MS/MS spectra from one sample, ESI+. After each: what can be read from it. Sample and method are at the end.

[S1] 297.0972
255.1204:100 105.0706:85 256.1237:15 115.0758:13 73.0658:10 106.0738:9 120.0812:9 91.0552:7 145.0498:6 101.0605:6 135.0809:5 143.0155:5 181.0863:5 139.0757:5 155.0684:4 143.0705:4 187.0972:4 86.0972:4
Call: Ion formula probably C14H17O7+. Some main peaks are unassigned, so the spectrum may be mixed. RT 5.9 min.

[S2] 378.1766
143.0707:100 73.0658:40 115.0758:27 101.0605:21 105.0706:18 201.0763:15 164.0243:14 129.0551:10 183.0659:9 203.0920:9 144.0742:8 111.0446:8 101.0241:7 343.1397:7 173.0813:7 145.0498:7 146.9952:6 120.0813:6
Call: Ion formula probably C16H28NO9+. RT 5.9 min.
Peak assignments: 73.0658: C4H9O+ | 101.0241: C4H5O3+ | 101.0605: C5H9O2+ | 105.0706: C8H9+ | 111.0446: C6H7O2+ | 115.0758: C6H11O2+ | 129.0551: C6H9O3+ | 145.0498: C6H9O4+ | 173.0813: C8H13O4+ | 183.0659: C9H11O4+ | 201.0763: C9H13O5+ | 203.0920: C9H15O5+ | 343.1397: C16H23O8+

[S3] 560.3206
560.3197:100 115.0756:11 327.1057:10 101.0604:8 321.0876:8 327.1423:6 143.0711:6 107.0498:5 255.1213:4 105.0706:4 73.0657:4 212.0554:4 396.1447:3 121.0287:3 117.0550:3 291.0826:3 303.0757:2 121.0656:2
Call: Likely formula C29H47NO8 ([M+Na]+, ion C29H47NNaO8+). This ion alone may not settle the call. RT 6.0 min.
Peak assignments: 73.0657: C4H9O+ | 101.0604: C5H9O2+ | 105.0706: C8H9+ | 107.0498: C7H7O+ | 115.0756: C6H11O2+ | 117.0550: C5H9O3+ | 121.0287: C7H5O2+ | 121.0656: C8H9O+ | 212.0554: C9H10NO5+ | 255.1213: C11H20NaO5+ | 327.1057: C13H20NaO8+ | 327.1423: C14H24NaO7+ | 560.3197: C29H47NNaO8+ (precursor)

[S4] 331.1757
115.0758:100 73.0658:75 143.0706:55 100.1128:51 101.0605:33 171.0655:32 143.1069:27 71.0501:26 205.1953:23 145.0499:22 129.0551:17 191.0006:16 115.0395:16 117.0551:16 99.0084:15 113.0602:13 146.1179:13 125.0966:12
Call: Tentative formulas, best first: C17H23N4O3+ (score 0.08, explains 87%). Low-mass fragments fit 117.0551 C5H9O3+, 115.0395 C5H7O3+, 101.0605 C5H9O2+, 100.1128 C6H14N+, 99.0084 C4H3O3+, 73.0658 C4H9O+, 71.0501 C4H7O+. RT 5.9 min.

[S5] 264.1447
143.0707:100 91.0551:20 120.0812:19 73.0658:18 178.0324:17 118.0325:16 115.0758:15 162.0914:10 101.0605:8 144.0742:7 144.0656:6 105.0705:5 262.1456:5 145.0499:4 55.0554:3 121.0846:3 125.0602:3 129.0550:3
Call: Ion formula probably C11H22NO6+. RT 6.0 min.
Peak assignments: 73.0658: C4H9O+ | 91.0551: C7H7+ | 101.0605: C5H9O2+ | 105.0705: C8H9+ | 115.0758: C6H11O2+ | 145.0499: C6H9O4+ | 162.0914: C10H12NO+

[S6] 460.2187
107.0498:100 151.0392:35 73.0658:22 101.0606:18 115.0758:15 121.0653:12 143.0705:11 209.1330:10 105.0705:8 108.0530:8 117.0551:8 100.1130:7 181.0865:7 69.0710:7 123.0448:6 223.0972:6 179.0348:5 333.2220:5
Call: Tentative formulas, best first: C21H34NO10+ (score 0.50, explains 86%). Low-mass fragments fit 123.0448 C7H7O2+, 117.0551 C5H9O3+, 107.0498 C7H7O+, 105.0705 C8H9+, 101.0606 C5H9O2+, 100.1130 C6H14N+, 73.0658 C4H9O+, 69.0710 C5H9+. RT 6.0 min.

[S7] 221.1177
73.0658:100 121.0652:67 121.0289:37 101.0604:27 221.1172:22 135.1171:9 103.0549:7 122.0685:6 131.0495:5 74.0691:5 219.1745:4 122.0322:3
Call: Ion formula probably C13H17O3+. The call may need more than this one scan. RT 6.0 min.
Peak assignments: 73.0658: C4H9O+ | 101.0604: C5H9O2+ | 103.0549: C8H7+ | 121.0289: C7H5O2+ | 121.0652: C8H9O+ | 131.0495: C9H7O+ | 135.1171: C10H15+ | 221.1172: C13H17O3+ (precursor)

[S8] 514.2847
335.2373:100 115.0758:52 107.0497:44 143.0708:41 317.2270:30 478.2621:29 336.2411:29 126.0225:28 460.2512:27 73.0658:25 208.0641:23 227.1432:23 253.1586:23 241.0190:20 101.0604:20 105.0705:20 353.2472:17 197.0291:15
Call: Tentatively 7-oxo-taurodeoxycholate, CC(CCC(=O)NCCS(=O)(=O)O)C1CCC2C3C(=O)CC4CC(O)CCC4(C)C3CC(O)C12C or a related isomer (C26H43NO7S, [M+H]+). RT 6.0 min.
Candidates for C26H43NO7S [M+H]+, with the chance of each: 7-oxo-taurodeoxycholate, CC(CCC(=O)NCCS(=O)(=O)O)C1CCC2C3C(=O)CC4CC(O)CCC4(C)C3CC(O)C12C, p=0.10 | not listed, p=0.90
Peak assignments: 73.0658: C4H9O+ | 101.0604: C5H9O2+ | 105.0705: C8H9+ | 107.0497: C7H7O+ | 115.0758: C6H11O2+ | 126.0225: C2H8NO3S+ | 197.0291: C12H7NS+• | 208.0641: C7H14NO4S+ | 227.1432: C16H19O+ | 241.0190: C10H9O5S+ | 253.1586: C18H21O+ | 317.2270: C24H29+ | 335.2373: C24H31O+ | 353.2472: C24H33O2+ | 478.2621: C26H40NO5S+

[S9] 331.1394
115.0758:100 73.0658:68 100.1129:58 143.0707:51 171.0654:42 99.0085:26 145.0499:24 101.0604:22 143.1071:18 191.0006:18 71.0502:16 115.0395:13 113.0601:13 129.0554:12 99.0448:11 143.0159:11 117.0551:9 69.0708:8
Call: Tentative formulas, best first: C16H19N4O4+ (score 0.31, explains 92%). Low-mass fragments fit 129.0554 C6H9O3+, 117.0551 C5H9O3+, 115.0395 C5H7O3+, 101.0604 C5H9O2+, 100.1129 C6H14N+, 99.0448 C5H7O2+, 99.0085 C4H3O3+, 73.0658 C4H9O+, 71.0502 C4H7O+, 69.0708 C5H9+. RT 6.0 min.

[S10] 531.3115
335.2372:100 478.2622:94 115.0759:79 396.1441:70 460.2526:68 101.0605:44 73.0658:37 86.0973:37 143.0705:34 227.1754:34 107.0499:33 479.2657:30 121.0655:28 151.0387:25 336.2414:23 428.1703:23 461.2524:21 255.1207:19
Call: Ion formula probably C26H47N2O7S+. The call may need more than this one scan. RT 6.0 min.
Candidates for C26H43NO7S [M+NH4]+, with the chance of each: CC(CCC(=O)NCCS(=O)(=O)O)C1CCC2C3C(=O)C(O)C4CC(O)CCC4(C)C3CCC12C (in silico), p=0.08 | 7-oxo-taurodeoxycholate, CC(CCC(=O)NCCS(=O)(=O)O)C1CCC2C3C(=O)CC4CC(O)CCC4(C)C3CC(O)C12C, p=0.08 | not listed, p=0.84
Peak assignments: 73.0658: C4H9O+ | 86.0973: C5H12N+ | 101.0605: C5H9O2+ | 107.0499: C7H7O+ | 115.0759: C6H11O2+ | 121.0655: C8H9O+ | 151.0387: C8H7O3+ | 227.1754: C12H23N2O2+ | 460.2526: C26H38NO4S+ | 478.2622: C26H40NO5S+

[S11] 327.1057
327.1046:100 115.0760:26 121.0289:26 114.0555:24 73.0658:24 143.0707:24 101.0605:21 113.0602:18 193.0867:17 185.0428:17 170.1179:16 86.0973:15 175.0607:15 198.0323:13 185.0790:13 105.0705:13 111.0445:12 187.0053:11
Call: Low-mass fragments fit 114.0555 C5H8NO2+, 105.0705 C8H9+, 101.0605 C5H9O2+, 86.0973 C5H12N+, 73.0658 C4H9O+. Commonly read as 86.0973 (leucine or isoleucine immonium), though other structures fit. RT 6.0 min.

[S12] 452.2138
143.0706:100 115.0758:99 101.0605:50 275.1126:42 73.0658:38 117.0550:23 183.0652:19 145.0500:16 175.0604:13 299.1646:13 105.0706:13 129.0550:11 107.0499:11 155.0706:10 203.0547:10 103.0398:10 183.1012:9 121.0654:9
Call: Tentative formulas, best first: C19H34NO11+ (score 0.32, explains 96%). Low-mass fragments fit 117.0550 C5H9O3+, 107.0499 C7H7O+, 105.0706 C8H9+, 103.0398 C4H7O3+, 101.0605 C5H9O2+, 73.0658 C4H9O+. RT 5.9 min.

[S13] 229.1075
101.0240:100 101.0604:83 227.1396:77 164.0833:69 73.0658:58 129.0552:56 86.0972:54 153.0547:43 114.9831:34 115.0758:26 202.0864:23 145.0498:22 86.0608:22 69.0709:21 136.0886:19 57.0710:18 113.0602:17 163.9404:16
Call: Low-mass fragments fit 101.0604 C5H9O2+, 101.0240 C4H5O3+, 86.0972 C5H12N+, 86.0608 C4H8NO+, 73.0658 C4H9O+, 69.0709 C5H9+, 57.0710 C4H9+. Commonly read as 86.0972 (leucine or isoleucine immonium), though other structures fit. RT 5.9 min.

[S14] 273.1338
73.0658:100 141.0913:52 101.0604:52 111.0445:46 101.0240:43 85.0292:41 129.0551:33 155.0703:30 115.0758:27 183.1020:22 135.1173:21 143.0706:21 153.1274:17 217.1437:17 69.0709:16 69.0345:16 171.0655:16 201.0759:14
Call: Tentative formulas, best first: C13H21O6+ (score 0.82, explains 100%). The first would be C13H20O6 as [M+H]+. Assuming C13H21O6+: assigned ions: 217.1437 C11H21O4+, 201.0759 C9H13O5+, 183.1020 C10H15O3+, 171.0655 C8H11O4+, 155.0703 C8H11O3+, 153.1274 C10H17O+, 141.0913 C8H13O2+, 135.1173 C10H15+, 129.0551 C6H9O3+, 115.0758 C6H11O2+, 111.0445 C6H7O2+, 101.0604 C5H9O2+, 101.0240 C4H5O3+, 85.0292 C4H5O2+, 73.0658 C4H9O+, 69.0709 C5H9+, 69.0345 C4H5O+. Mass differences fit C5H8O4 to 141.0913. RT 6.0 min.

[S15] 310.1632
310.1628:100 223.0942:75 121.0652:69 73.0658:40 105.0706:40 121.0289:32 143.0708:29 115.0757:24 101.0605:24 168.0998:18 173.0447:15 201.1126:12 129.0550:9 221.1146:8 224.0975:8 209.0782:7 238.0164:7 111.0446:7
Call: Low-mass fragments fit 105.0706 C8H9+, 101.0605 C5H9O2+, 73.0658 C4H9O+. RT 6.0 min.

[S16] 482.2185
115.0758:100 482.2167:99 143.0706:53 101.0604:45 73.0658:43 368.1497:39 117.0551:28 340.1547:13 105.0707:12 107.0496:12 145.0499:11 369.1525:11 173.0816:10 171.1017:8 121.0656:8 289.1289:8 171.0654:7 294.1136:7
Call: Tentative formulas, best first: C27H32NO7+ (score 0.51, explains 93%); C24H36NO7S+ (score 0.17, explains 100%). Assuming C27H32NO7+: assigned ions: 368.1497 C21H22NO5+, 340.1547 C20H22NO4+, 294.1136 C18H16NO3+, 289.1289 C13H21O7+, 173.0816 C8H13O4+, 171.1017 C9H15O3+, 171.0654 C8H11O4+, 145.0499 C6H9O4+, 121.0656 C8H9O+, 117.0551 C5H9O3+, 115.0758 C6H11O2+, 107.0496 C7H7O+, 105.0707 C8H9+, 101.0604 C5H9O2+, 73.0658 C4H9O+. RT 6.0 min.

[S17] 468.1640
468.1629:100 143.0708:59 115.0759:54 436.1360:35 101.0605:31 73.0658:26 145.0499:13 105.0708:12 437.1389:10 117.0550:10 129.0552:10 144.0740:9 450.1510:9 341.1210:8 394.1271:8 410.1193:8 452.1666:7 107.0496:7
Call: Tentative formulas, best first: C20H26N3O10+ (score 0.13, explains 92%). Low-mass fragments fit 117.0550 C5H9O3+, 105.0708 C8H9+, 101.0605 C5H9O2+, 73.0658 C4H9O+. RT 5.9 min.

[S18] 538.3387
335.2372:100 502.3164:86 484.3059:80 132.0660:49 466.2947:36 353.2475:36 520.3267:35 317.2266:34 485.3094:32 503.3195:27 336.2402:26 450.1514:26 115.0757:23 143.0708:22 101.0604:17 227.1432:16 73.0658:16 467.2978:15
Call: Likely formula C29H47NO8 ([M+H]+, ion C29H48NO8+). RT 6.0 min.
Peak assignments: 73.0658: C4H9O+ | 101.0604: C5H9O2+ | 115.0757: C6H11O2+ | 132.0660: C5H10NO3+ | 227.1432: C16H19O+ | 484.3059: C29H42NO5+ | 502.3164: C29H44NO6+ | 520.3267: C29H46NO7+

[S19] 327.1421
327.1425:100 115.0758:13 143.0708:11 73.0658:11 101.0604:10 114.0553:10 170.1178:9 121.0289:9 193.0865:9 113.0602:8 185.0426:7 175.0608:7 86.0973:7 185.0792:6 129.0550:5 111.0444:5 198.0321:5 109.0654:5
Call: Low-mass fragments fit 114.0553 C5H8NO2+, 101.0604 C5H9O2+, 86.0973 C5H12N+, 73.0658 C4H9O+. Commonly read as 86.0973 (leucine or isoleucine immonium), though other structures fit. RT 6.0 min.

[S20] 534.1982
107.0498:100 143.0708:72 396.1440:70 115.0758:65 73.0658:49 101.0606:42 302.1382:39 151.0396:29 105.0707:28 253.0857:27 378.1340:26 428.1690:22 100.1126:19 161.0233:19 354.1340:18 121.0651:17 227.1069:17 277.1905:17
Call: Tentative formulas, best first: C26H32NO11+ (score 0.23, explains 100%). Low-mass fragments fit 105.0707 C8H9+, 101.0606 C5H9O2+, 100.1126 C6H14N+, 73.0658 C4H9O+. RT 6.0 min.

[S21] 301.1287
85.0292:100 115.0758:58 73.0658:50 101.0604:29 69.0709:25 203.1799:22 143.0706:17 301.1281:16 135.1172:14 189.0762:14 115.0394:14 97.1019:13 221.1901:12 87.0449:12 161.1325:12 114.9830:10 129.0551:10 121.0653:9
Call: Tentative formulas, best first: C14H21O7+ (score 0.67, explains 87%); C15H17N4O3+ (score 0.13, explains 83%). The first would be C14H20O7 as [M+H]+. Assuming C14H21O7+: assigned ions: 189.0762 C8H13O5+, 161.1325 C12H17+, 135.1172 C10H15+, 129.0551 C6H9O3+, 121.0653 C8H9O+, 115.0758 C6H11O2+, 115.0394 C5H7O3+, 101.0604 C5H9O2+, 97.1019 C7H13+, 87.0449 C4H7O2+, 85.0292 C4H5O2+, 73.0658 C4H9O+, 69.0709 C5H9+. RT 6.0 min.

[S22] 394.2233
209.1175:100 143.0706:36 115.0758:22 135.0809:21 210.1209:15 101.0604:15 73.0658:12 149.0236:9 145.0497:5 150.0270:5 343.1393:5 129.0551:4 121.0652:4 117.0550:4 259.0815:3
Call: [M+NH4]+ of C21H28O6; probably Bisphenol A bis(2,3-dihydroxypropyl) ether, CC(C)(c1ccc(OCC(O)CO)cc1)c1ccc(OCC(O)CO)cc1 or a near isomer. RT 6.0 min.
Candidates for C21H28O6 [M+NH4]+, with the chance of each: Bisphenol A bis(2,3-dihydroxypropyl) ether, CC(C)(c1ccc(OCC(O)CO)cc1)c1ccc(OCC(O)CO)cc1, p=0.18 | not listed, p=0.82
Peak assignments: 73.0658: C4H9O+ | 101.0604: C5H9O2+ | 115.0758: C6H11O2+ | 121.0652: C8H9O+ | 129.0551: C6H9O3+ | 135.0809: C9H11O+ | 145.0497: C6H9O4+ | 149.0236: C8H5O3+ | 209.1175: C12H17O3+

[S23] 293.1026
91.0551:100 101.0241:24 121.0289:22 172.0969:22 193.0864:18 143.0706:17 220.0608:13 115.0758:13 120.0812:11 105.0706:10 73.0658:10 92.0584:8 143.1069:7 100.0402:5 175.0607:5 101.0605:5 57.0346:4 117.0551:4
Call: Low-mass fragments fit 120.0812 C8H10N+, 105.0706 C8H9+, 101.0241 C4H5O3+, 100.0402 C4H6NO2+, 91.0551 C7H7+, 73.0658 C4H9O+. Commonly read as 91.0551 (benzyl or tropylium), though other structures fit. RT 6.0 min.

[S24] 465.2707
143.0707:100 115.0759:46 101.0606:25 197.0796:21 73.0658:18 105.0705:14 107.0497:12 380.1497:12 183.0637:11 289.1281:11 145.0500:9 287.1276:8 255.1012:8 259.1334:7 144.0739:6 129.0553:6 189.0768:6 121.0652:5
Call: Low-mass fragments fit 105.0705 C8H9+, 101.0606 C5H9O2+, 73.0658 C4H9O+. RT 6.0 min.

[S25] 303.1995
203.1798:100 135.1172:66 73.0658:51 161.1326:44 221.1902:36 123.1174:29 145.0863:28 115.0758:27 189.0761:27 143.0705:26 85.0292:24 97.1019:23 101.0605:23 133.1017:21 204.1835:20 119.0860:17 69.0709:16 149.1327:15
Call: Tentative formulas, best first: C16H31O3S+ (score 0.74, explains 91%). Assuming C16H31O3S+: fragment formulas: 221.1902 C15H25O+, 203.1798 C15H23+, 161.1326 C12H17+, 149.1327 C11H17+, 145.0863 C7H13O3+, 135.1172 C10H15+, 133.1017 C10H13+, 123.1174 C9H15+, 119.0860 C9H11+, 115.0758 C6H11O2+, 101.0605 C5H9O2+, 97.1019 C7H13+, 85.0292 C4H5O2+, 73.0658 C4H9O+, 69.0709 C5H9+. RT 6.0 min.

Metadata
Species: Fusarium fujikuroi
MS platform: Q Exactive
Study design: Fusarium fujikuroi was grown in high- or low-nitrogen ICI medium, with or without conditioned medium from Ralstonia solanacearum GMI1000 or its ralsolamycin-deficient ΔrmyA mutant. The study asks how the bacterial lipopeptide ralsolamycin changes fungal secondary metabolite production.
Medium: high-nitrogen ICI medium (60 mM NH4NO3)
Material: culture extract
Treatment: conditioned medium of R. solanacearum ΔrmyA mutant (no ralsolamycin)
Dataset: Fusarium
Accession: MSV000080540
